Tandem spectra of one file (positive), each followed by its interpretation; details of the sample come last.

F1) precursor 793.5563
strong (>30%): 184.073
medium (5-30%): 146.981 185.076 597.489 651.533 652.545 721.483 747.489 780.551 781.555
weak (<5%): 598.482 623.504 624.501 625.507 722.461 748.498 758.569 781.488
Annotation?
Ion formula probably C45H79NO8P+. What was isolated is the M+1 isotope of that ion. Confidence 0.69. RT 8.2 min.

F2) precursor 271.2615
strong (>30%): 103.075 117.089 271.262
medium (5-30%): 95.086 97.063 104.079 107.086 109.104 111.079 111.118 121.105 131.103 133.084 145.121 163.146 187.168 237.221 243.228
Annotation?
Ion formula C17H35O2+; adduct and structure open. A better scan would help confirm this. RT 8.3 min.

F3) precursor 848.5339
strong (>30%): 146.981 [C2H5NaO4P+] 184.073 597.484 721.473 780.555 781.550
medium (5-30%): 164.994 443.224 465.236 575.507 576.490 597.375 598.424 598.488 722.447 722.487 723.487 782.541
Annotation?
Ion formula probably C45H80NNaO10P+. Another ion of the same compound would help confirm this. Confidence 0.80. RT 8.4 min.

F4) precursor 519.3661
strong (>30%): 211.095 225.109 [C10H18NaO4+]
medium (5-30%): 149.104 181.094 212.098 226.107 239.127 [C13H19O4+] 252.108 331.268 347.258 355.297 [C23H40NaO+] 392.322 516.413 517.242 517.367 519.365 [C29H52NaO6+ precursor]
What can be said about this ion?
Ion formula probably C29H52NaO6+. A better scan would help confirm this. Confidence 0.54. RT 8.5 min.

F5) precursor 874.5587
strong (>30%): 146.982 [C2H5NaO4P+] 601.511 623.508 747.494 806.562 807.575
medium (5-30%): 164.994 184.074 602.500 624.498 625.503 748.479 749.470 749.503 806.440 808.524 808.570 809.574
Identity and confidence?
Ion formula probably C47H82NNaO10P+. Another ion of the same compound would help confirm this. Confidence 0.56. RT 8.5 min.

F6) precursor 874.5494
strong (>30%): 146.982 [C2H5NaO4P+] 623.502 747.493 806.569 807.576 808.579
medium (5-30%): 184.070 472.305 601.481 601.523 602.545 624.500 625.512 748.499 751.528 806.397 807.460 807.535
What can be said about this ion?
Ion formula probably C47H82NNaO10P+. Another ion of the same compound would help confirm this. Confidence 0.59. RT 8.7 min.

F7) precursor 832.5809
strong (>30%): 146.982 [C2H5NaO4P+] 184.073 649.514 650.521 [C37H74NNaO4P+] 773.513 [C43H75NaO8P+ (loss of C3H9N)] 832.583 [C46H84NNaO8P+ precursor]
medium (5-30%): 341.304 [C21H41O3+] 489.240 [C25H39NaO6P+] 627.539 [C41H71O4+] 628.531 649.364 651.528 774.513 775.518
weak (<5%): 164.992 342.305 647.491 773.352
Which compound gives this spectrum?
Ion formula probably C46H84NNaO8P+. Confidence 0.61. RT 8.9 min.

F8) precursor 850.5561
strong (>30%): 146.982 [C2H5NaO4P+] 599.497 723.497 782.567 783.577
medium (5-30%): 146.953 [CNaO7+] 164.985 184.074 577.520 578.529 597.459 597.495 [C34H71NaO4P+] 600.474 600.503 724.504 780.554 781.563 784.579
What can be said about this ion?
Ion formula probably C45H82NNaO10P+. Another ion of the same compound would help confirm this. Confidence 0.66. RT 9.0 min.

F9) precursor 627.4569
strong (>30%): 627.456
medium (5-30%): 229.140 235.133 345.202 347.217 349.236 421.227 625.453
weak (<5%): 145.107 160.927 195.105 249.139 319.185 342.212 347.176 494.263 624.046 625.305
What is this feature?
Ion formula probably C37H64NaO6+. Another ion of the same compound would help confirm this. RT 9.0 min.

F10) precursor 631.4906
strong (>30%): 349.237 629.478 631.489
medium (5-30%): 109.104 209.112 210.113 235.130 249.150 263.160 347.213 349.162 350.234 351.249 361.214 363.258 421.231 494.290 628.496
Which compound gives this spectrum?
Ion formula C37H68NaO6+; adduct and structure open. A better scan would help confirm this. RT 9.2 min.

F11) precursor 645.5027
strong (>30%): 645.503 [C38H70NaO6+ precursor]
medium (5-30%): 223.130 [C11H20NaO3+] 363.248 [C20H36NaO4+] 364.252 643.488
weak (<5%): 224.127 237.144 [C12H22NaO3+] 249.145 [C13H22NaO3+] 263.124 263.158 345.238 [C20H34NaO3+] 346.232 361.234 [C20H34NaO4+] 362.240 363.156 365.265 642.486
What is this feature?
Ion formula probably C38H70NaO6+. Confidence 0.76. RT 9.3 min.

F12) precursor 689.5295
strong (>30%): 235.130 [C12H20NaO3+] 279.156 [C14H24NaO4+] 687.517
medium (5-30%): 223.129 [C11H20NaO3+] 236.136 249.147 250.151 280.158 345.242 346.250 347.259 [C22H35O3+] 363.253 364.251 381.221 [C19H34NaO6+] 405.262 [C22H38NaO5+] 627.470 686.502 689.535 [C40H74NaO7+ precursor]
Identity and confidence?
Ion formula probably C40H74NaO7+. RT 9.3 min.

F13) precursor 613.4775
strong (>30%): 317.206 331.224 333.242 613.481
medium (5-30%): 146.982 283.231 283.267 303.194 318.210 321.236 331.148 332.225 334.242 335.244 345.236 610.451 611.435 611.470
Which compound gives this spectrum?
Ion formula probably C39H65O5+. A better scan would help confirm this. RT 9.3 min.

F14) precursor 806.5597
strong (>30%): 146.982 184.073 [C5H15NO4P+] 623.497
medium (5-30%): 164.987 601.514 603.527 604.548 605.553 624.512 625.510 626.523 [C37H73NO4P+] 627.523 747.502 748.495 [C42H71NO8P+ (loss of C4H10)] 749.504 750.517 751.525 [C43H76O8P+ (loss of C3H5N)] 806.563 [C46H81NO8P+ precursor]
Best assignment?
Ion formula C46H81NO8P+; adduct and structure open. Likely class: Glycerophospholipids. Confidence 0.95. RT 9.4 min.

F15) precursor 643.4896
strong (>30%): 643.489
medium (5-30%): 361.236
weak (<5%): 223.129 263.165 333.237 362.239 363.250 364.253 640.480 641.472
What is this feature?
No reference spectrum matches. Tentative formulas, best first: C38H68NaO6+, score 0.09. RT 9.4 min.

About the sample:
Source given for the study: animalia
Acquired on: maXis
Preparation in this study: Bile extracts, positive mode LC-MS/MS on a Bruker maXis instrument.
Method: positive mode LC-MS/MS, maXis
Material: bile
Project: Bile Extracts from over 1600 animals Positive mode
